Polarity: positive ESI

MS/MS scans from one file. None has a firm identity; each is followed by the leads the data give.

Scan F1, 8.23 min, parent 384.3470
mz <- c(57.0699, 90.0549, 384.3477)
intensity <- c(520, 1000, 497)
Ion C23H46NO3+, likely [M+H]+ of C23H45NO3; structure open. Likely class: Carboxylic acids and derivatives. Estimated probability 0.71.
Fragment ions: m/z 57.0699 C4H9+ | m/z 90.0549 C3H8NO2+ | m/z 384.3477 C23H46NO3+ precursor

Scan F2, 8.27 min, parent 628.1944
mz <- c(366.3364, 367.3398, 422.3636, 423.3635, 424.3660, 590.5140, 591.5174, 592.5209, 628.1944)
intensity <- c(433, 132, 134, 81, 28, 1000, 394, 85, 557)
Likely siloxane background ion. This scan alone may not settle the call. Estimated probability 0.93.

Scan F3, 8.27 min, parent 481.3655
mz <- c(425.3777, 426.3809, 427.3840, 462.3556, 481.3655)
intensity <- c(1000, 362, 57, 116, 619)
Ion formula probably C30H50NaO3+. This scan alone may not settle the call. Estimated probability 0.71.

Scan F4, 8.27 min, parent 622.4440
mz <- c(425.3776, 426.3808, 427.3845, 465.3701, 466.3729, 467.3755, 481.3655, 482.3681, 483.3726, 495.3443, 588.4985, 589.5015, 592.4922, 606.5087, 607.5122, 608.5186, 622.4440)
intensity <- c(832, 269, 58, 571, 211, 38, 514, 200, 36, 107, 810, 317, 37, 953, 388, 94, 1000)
Composition C32H65NO8P+; not identified further. This scan alone may not settle the call.

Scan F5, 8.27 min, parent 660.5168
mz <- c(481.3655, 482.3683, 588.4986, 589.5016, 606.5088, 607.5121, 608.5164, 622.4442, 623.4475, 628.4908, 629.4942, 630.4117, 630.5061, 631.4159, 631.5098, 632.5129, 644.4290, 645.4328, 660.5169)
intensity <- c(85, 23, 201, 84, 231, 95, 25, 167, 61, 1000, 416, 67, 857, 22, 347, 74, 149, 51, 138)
Losses from the precursor: CH2O to 630.5061, CH4O to 628.4908.

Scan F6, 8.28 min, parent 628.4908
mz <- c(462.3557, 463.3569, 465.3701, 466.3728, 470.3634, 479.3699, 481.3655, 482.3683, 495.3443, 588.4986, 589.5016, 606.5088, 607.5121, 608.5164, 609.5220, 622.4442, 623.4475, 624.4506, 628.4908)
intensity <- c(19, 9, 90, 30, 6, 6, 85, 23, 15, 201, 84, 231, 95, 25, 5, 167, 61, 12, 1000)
Composition C37H67NNaO5+; not identified further. Another ion of the same compound would help confirm this.

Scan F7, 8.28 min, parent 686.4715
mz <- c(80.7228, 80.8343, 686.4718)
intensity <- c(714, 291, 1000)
Composition C35H70NNaO8P+; not identified further. This scan alone may not settle the call. Some main peaks are unassigned, so the spectrum may be mixed.

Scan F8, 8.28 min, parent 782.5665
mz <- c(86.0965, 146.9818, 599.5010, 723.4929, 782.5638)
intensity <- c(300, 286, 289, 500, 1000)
Probably PC 34:1, C42H82NO8P, as [M+Na]+. Estimated probability 0.79.
Fragment ions: m/z 86.0965 C5H12N+ | m/z 146.9818 C2H5NaO4P+ | m/z 599.5010 C37H68NaO4+ | m/z 723.4929 C39H73NaO8P+ | m/z 782.5638 C42H82NNaO8P+ precursor

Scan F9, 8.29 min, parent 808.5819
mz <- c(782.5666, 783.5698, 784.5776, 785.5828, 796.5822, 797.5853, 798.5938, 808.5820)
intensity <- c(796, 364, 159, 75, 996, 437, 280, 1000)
Probably PC 36:2, C44H84NO8P, as [M+Na]+. This scan alone may not settle the call. Estimated probability 0.77.
Fragment ions: m/z 782.5666 C42H82NNaO8P+ | m/z 808.5820 C44H84NNaO8P+ precursor

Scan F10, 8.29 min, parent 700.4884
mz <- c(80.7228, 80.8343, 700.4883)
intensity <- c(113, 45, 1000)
Composition C36H72NNaO8P+; not identified further. This scan alone may not settle the call.

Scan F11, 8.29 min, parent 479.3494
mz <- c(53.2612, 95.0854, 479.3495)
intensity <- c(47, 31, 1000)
Composition C30H48NaO3+; not identified further. Another ion of the same compound would help confirm this.

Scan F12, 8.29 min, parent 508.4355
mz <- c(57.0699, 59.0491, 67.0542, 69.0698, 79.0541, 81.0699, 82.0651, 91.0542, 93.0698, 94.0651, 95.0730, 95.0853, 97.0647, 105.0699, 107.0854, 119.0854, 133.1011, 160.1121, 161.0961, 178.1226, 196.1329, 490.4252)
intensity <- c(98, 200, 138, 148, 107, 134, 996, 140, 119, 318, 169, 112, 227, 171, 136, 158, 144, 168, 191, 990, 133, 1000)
Ion formula probably C31H58NO4+. This spectrum alone may not be enough to confirm it. Estimated probability 0.59.
Fragment ions: m/z 57.0699 C4H9+ | m/z 59.0491 C3H7O+ | m/z 67.0542 C5H7+ | m/z 69.0698 C5H9+ | m/z 79.0541 C6H7+ | m/z 81.0699 C6H9+ | m/z 91.0542 C7H7+ | m/z 93.0698 C7H9+ | m/z 95.0853 C7H11+ | m/z 97.0647 C6H9O+ | m/z 105.0699 C8H9+ | m/z 107.0854 C8H11+ | m/z 119.0854 C9H11+ | m/z 133.1011 C10H13+ | m/z 160.1121 C11H14N+ | m/z 161.0961 C11H13O+ | m/z 178.1226 C11H16NO+ | m/z 196.1329 C11H18NO2+ | m/z 490.4252 C31H56NO3+

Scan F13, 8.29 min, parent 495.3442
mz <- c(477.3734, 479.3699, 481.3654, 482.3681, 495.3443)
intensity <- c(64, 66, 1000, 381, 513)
Composition C30H48NaO4+; not identified further. Another ion of the same compound would help confirm this. Some main peaks are unassigned, so the spectrum may be mixed.

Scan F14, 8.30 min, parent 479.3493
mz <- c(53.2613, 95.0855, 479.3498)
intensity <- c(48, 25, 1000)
Composition C30H48NaO3+; not identified further. Another ion of the same compound would help confirm this.

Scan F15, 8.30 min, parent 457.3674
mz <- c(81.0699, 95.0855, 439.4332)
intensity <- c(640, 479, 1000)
Composition C30H49O3+; not identified further. Estimated probability 0.94.
Candidates for C30H48O3 [M+H]+, with the chance of each: CC(=O)OC1CC2(C)C(C(C)CCC(C)C(C)C)CCC2C2CCC3CC(=O)C=CC3(C)C12 12% | none of these 88%
Fragment ions: m/z 81.0699 C6H9+ | m/z 95.0855 C7H11+
